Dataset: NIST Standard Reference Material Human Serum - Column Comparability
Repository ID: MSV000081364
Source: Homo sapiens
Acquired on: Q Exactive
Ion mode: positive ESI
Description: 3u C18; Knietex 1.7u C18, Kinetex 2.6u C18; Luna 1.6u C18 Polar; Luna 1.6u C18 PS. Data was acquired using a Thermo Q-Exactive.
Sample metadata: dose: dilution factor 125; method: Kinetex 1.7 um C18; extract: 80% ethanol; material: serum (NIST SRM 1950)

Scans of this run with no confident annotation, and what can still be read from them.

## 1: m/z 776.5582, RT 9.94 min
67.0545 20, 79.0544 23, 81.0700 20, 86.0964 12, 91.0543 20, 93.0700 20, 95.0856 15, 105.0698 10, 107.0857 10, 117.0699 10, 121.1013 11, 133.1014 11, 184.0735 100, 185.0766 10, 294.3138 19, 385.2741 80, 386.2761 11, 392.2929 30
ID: Tentative composition C45H79NO7P+. Likely class: Glycerophospholipids. (p = 0.85).
Fragment ions: 392.2929: C20H43NO4P+; 385.2741: C25H37O3+; 184.0735: C5H15NO4P+; 133.1014: C10H13+; 121.1013: C9H13+; 117.0699: C9H9+; 107.0857: C8H11+; 105.0698: C8H9+; 95.0856: C7H11+; 93.0700: C7H9+; 91.0543: C7H7+; 86.0964: C5H12N+; 81.0700: C6H9+; 79.0544: C6H7+; 67.0545: C5H7+

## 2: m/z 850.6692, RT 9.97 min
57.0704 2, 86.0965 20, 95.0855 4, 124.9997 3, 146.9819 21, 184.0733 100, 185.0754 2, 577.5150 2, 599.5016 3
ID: Likely the lipid PC O-42:5 (C50H92NO7P, [M+H]+). (p = 0.87).
Fragment ions: 184.0733: C5H15NO4P+; 86.0965: C5H12N+

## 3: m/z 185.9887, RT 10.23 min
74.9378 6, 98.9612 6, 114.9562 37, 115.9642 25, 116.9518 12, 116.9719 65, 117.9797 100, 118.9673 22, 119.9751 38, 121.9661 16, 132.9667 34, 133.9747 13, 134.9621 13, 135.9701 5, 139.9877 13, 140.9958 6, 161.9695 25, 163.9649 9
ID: Reads as inorganic or metal-containing ion. (p = 0.80)

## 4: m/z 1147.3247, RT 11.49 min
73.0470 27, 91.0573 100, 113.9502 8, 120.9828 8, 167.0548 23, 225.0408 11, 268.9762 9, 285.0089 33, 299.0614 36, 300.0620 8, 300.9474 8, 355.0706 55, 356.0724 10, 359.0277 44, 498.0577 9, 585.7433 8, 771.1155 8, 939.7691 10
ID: Reads as siloxane background ion. (p = 0.95)

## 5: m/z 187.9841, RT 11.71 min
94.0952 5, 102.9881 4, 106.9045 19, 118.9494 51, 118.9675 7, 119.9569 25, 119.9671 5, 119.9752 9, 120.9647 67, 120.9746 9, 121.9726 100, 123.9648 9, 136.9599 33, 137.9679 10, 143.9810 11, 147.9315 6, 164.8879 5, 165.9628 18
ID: Reads as inorganic or metal-containing ion. (p = 0.80)

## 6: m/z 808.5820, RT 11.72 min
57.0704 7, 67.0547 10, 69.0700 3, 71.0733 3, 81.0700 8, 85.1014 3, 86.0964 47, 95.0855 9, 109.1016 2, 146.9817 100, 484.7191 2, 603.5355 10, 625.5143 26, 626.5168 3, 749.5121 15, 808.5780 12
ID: Ion C44H84NNaO8P+, likely [M+Na]+ of C44H84NO8P; structure open. Likely class: Glycerophospholipids. (p = 0.71).
Fragment ions: 808.5780: C44H84NNaO8P+ precursor; 625.5143: C39H70NaO4+; 603.5355: C39H71O4+; 146.9817: C2H5NaO4P+; 95.0855: C7H11+; 86.0964: C5H12N+; 81.0700: C6H9+; 67.0547: C5H7+; 57.0704: C4H9+

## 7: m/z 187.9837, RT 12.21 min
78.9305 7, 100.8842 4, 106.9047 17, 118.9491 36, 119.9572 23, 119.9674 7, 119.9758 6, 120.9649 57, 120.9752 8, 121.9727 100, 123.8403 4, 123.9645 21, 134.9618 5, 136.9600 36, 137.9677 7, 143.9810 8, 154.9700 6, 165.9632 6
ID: Reads as inorganic or metal-containing ion. (p = 0.80)

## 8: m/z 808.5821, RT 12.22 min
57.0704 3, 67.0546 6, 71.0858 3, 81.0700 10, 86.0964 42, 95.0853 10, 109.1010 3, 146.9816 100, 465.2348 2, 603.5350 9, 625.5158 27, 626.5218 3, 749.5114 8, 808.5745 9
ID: Ion C44H84NNaO8P+, likely [M+Na]+ of C44H84NO8P; structure open. Likely class: Glycerophospholipids. (p = 0.82).
Fragment ions: 808.5745: C44H84NNaO8P+ precursor; 603.5350: C39H71O4+; 146.9816: C2H5NaO4P+; 95.0853: C7H11+; 86.0964: C5H12N+; 81.0700: C6H9+; 67.0546: C5H7+
